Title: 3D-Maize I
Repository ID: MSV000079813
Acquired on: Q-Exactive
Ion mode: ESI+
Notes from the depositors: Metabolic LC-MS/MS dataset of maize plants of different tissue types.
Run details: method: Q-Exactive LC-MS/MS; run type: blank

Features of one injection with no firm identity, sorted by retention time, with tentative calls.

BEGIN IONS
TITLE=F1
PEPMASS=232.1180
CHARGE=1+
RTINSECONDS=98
84.9610 84
86.0615 84 C4H8NO+
87.0446 999 C4H7O2+
88.0485 29
100.0766 32
101.0613 121
130.0872 37
158.0813 273 C7H12NO3+
158.9290 26
159.0865 27
171.0672 96
172.0968 560 C8H14NO3+
173.0230 33
173.1016 29
174.1294 22
177.0570 32
221.1341 23
END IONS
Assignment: [M+H]+ of C10H17NO5; best candidate, uncertain: 2-[acetyl(2-acetyloxyethyl)amino]ethyl acetate, CC(=O)OCCN(CCOC(C)=O)C(C)=O.
Ranked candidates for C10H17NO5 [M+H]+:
  2-[acetyl(2-acetyloxyethyl)amino]ethyl acetate, CC(=O)OCCN(CCOC(C)=O)C(C)=O: 51%
  not listed: 49%

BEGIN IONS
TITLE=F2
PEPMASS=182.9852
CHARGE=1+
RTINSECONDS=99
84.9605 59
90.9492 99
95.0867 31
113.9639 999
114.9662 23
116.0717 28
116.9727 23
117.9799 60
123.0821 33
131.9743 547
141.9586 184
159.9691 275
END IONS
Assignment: Reads as inorganic or metal-containing ion.

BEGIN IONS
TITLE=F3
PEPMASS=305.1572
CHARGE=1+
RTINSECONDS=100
76.9022 36
90.9781 156
139.0389 999 C7H7O3+
156.0392 33
163.0403 66
181.0506 63
195.0668 41
242.7295 37
279.0242 53
305.1569 921 precursor
END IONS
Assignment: Likely Hexaethylene glycol, OCCOCCOCCOCCOCCOCCO (C12H26O7, [M+Na]+). This ion alone may not settle the call.

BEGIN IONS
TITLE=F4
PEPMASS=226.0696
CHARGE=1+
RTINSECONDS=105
86.0616 42
87.0452 26
90.9772 408
130.0881 324
144.1035 107
155.0594 88
158.0812 999
158.9666 25
159.0869 83
160.0984 32
163.9423 90
165.0422 210 C8H7NO3+•
169.0753 41
170.0837 205
178.0522 44
180.0654 165 C9H10NO3+
181.9536 26
184.9720 29
203.9422 33
208.0639 275
220.9104 26
226.0731 92 precursor
END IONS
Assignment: Ion formula probably C10H12NO5+. A better scan would help confirm this.

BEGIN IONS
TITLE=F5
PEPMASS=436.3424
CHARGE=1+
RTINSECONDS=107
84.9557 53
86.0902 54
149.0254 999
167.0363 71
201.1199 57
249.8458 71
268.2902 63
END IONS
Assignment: Composition C26H46NO4+; not identified further. A better scan would help confirm this.

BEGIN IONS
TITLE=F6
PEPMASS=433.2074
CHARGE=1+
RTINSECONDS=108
83.0504 32
89.0603 215 C4H9O2+
90.0641 22
111.0444 154 C6H7O2+
127.0764 49 C7H11O2+
129.0556 32
133.0863 152 C6H13O3+
155.0703 999 C8H11O3+
156.0758 90
173.0834 215
177.1150 61
217.1105 168
345.1596 24
389.1867 79
415.2581 23
433.2069 280 precursor
END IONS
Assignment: [M+H]+ of C20H32O10; best candidate, uncertain: 1,4,7,14,17,20-hexaoxacyclohexacosane-8,13,21,26-tetrone, O=C1CCCCC(=O)OCCOCCOC(=O)CCCCC(=O)OCCOCCO1. Class: Carboxylic acids and derivatives.
Ranked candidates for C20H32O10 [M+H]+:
  1,4,7,14,17,20-hexaoxacyclohexacosane-8,13,21,26-tetrone, O=C1CCCCC(=O)OCCOCCOC(=O)CCCCC(=O)OCCOCCO1: 64%
  not listed: 36%

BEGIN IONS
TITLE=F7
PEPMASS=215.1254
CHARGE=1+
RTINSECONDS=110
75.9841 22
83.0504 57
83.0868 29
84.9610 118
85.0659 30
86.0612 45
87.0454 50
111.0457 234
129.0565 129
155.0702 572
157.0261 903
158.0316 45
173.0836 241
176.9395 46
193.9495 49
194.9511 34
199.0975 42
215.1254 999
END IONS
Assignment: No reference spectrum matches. Formula: undetermined.

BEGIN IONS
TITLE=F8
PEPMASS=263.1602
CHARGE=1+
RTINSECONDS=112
86.0608 54 C4H8NO+
87.0446 159 C4H7O2+
158.0812 999 C7H12NO3+
159.0847 84
172.0970 159 C8H14NO3+
218.1057 37
END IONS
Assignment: Ion formula probably C11H23N2O5+.
Ranked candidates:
  NCCOCCOCCNC(=O)CCCC(=O)O as [M+H]+: 6%
  2-(butanoylamino)-5-ethoxy-5-oxopentanoic acid, CCCC(=O)NC(CCC(=O)OCC)C(=O)O as [M+NH4]+: 6%
  not listed: 88%

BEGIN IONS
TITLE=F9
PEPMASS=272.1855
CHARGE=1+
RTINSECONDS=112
78.9967 22
81.0713 125
84.0820 59 C5H10N+
84.9609 34
115.0403 45 C5H7O3+
123.1172 335 C9H15+
124.1215 28
133.0502 27 C5H9O4+
140.1446 61 C9H18N+
150.1038 58 C10H14O+•
184.8311 27
192.9130 34
210.9245 36
232.9305 97
250.9408 29
266.9137 34
272.1855 999 precursor
END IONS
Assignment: Likely formula C14H25NO4 ([M+H]+, ion C14H26NO4+). A better scan would help confirm this.
Ranked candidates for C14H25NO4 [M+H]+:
  CC1(C)CC(OC(=O)CCCC(=O)O)CC(C)(C)N1: 25%
  COC(=O)CCC(=O)OC1CC(C)(C)NC(C)(C)C1: 6%
  CC(CC(=O)OC1CC(C)(C)NC(C)(C)C1)C(=O)O: 4%
  not listed: 65%

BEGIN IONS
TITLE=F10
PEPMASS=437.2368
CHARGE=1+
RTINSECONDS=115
147.1405 25
149.0235 241 C8H5O3+
150.0278 28
155.9710 20
214.2663 22
437.2358 999 precursor
END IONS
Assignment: Likely Nonaethylene glycol, OCCOCCOCCOCCOCCOCCOCCOCCOCCO (C18H38O10, [M+Na]+). This ion alone may not settle the call.

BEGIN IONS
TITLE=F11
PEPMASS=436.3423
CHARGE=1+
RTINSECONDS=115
122.2803 57
149.0232 999 C8H5O3+
167.0359 107
END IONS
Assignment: Likely formula C26H42O4 ([M+NH4]+, ion C26H46NO4+).
Ranked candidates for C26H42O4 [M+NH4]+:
  2-octadecoxycarbonylbenzoic acid, CCCCCCCCCCCCCCCCCCOC(=O)c1ccccc1C(=O)O: 7%
  Dinonyl phthalate, CCCCCCCCCOC(=O)c1ccccc1C(=O)OCCCCCCCCC: 5%
  Di(2,6-dimethyl-4-heptyl) phthalate, CC(C)CC(CC(C)C)OC(=O)c1ccccc1C(=O)OC(CC(C)C)CC(C)C: 4%
  not listed: 84%

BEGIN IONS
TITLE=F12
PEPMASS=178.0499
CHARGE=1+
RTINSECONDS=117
88.0229 33
91.0549 50 C7H7+
95.0497 82 C6H7O+
119.0495 149 C8H7O+
122.0617 96
135.0332 83
141.0564 29
150.0550 999 C8H8NO2+
151.0605 75
152.1071 116
155.9771 37
165.0422 97
172.9541 31
174.9877 43
178.0498 353 precursor
END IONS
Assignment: Composition C9H8NO3+; not identified further. A better scan would help confirm this.
Ranked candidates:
  5-Methoxyisatin, COc1ccc2c(c1)C(=O)C(=O)N2 as [M+H]+: 9%
  2-Hydroxy-7-methoxy-2H-1,4-benzoxazin-3(4H)-one, COc1ccc2c(c1)OC(O)C(=O)N2 as [M+H-H2O]+: 3%
  not listed: 88%

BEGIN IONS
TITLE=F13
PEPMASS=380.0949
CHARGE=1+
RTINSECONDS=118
126.1587 37
185.0430 50 C6H10NaO5+
218.0275 43 C5H9NNaO7+
218.0459 265 C11H8NO4+
380.0948 999 precursor
END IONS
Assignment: Likely formula C15H19NO9 ([M+Na]+, ion C15H19NNaO9+). A better scan would help confirm this.

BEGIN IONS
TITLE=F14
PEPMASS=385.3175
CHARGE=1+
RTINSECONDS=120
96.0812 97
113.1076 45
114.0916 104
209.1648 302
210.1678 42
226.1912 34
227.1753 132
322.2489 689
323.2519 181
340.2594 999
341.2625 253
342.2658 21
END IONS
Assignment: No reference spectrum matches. Candidate ion formulas, none certain: C20H41N4O3+ (77% of fragment height). Precursor loses C2H7N to 340.2594. Fragments with one fitting formula: 96.0812 C6H10N+.

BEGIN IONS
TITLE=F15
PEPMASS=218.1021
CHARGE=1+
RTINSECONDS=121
86.0606 191 C4H8NO+
87.0446 548 C4H7O2+
98.9768 44
101.0600 87 C5H9O2+
111.0453 34
112.0772 44 C6H10NO+
116.9875 58
134.9979 21
155.0700 79 C8H11O3+
158.0812 999 C7H12NO3+
158.9989 47
159.0845 101
172.0993 151
173.0828 33
177.0070 75
178.0499 183
194.9435 136
END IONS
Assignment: Likely formula C9H15NO5 ([M+H]+, ion C9H16NO5+).
